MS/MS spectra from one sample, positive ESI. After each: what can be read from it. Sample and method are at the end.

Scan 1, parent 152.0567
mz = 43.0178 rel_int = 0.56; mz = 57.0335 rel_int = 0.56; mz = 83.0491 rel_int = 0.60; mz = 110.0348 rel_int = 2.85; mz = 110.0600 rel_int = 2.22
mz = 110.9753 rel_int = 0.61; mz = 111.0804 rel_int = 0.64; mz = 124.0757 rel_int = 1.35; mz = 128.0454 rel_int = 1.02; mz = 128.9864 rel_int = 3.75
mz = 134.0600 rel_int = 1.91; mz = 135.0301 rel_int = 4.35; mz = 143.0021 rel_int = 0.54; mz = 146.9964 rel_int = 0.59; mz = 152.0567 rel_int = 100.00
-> Losses from the precursor: NH3 to 135.0301. The ion is C5H6N5O+. Eluted at 61 s.

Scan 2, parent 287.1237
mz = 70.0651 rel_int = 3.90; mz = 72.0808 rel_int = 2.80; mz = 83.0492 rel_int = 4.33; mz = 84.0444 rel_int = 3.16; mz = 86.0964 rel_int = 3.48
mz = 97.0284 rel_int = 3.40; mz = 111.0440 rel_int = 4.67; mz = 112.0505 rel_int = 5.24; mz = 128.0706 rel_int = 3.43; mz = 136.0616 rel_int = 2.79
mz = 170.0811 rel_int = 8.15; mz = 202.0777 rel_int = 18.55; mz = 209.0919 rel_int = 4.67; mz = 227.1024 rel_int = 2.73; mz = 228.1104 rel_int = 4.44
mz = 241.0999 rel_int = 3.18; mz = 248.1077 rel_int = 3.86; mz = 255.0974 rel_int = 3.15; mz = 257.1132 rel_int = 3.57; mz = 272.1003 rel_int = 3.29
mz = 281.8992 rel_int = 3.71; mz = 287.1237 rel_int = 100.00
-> Losses from the precursor: CH2O to 257.1132, CH4O to 255.0974, C2H4O2 to 227.1024, C8H13NO5 to 84.0444. The ion is C12H19N2O6+. Another ion of the same compound would help confirm this. Eluted at 63 s.

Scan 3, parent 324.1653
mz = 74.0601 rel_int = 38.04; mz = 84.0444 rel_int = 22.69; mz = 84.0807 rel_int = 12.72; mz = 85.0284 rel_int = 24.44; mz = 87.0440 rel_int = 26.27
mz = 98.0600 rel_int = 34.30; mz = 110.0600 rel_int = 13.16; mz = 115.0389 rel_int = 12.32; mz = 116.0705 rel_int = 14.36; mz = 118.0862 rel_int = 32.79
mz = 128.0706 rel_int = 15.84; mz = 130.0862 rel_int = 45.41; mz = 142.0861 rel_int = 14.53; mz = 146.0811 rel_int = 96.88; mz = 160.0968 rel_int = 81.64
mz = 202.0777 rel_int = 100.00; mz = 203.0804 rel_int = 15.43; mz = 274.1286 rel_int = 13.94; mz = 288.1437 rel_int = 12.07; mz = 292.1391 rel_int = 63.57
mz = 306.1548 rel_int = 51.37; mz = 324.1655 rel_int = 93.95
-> Losses from the precursor: H2O to 306.1548, CH4O to 292.1391, 2 H2O to 288.1437. Best ion formula, uncertain: C13H26NO8+. Eluted at 63 s.

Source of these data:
Instrument: Orbitrap Exploris 120
Preparation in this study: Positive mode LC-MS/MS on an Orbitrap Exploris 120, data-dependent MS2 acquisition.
Run details: method: positive mode, MS2, Orbitrap Exploris 120; material: algal extract mixed with marine dissolved organic matter
Title: DOM Interlab LCMS Study - Lab 19
Repository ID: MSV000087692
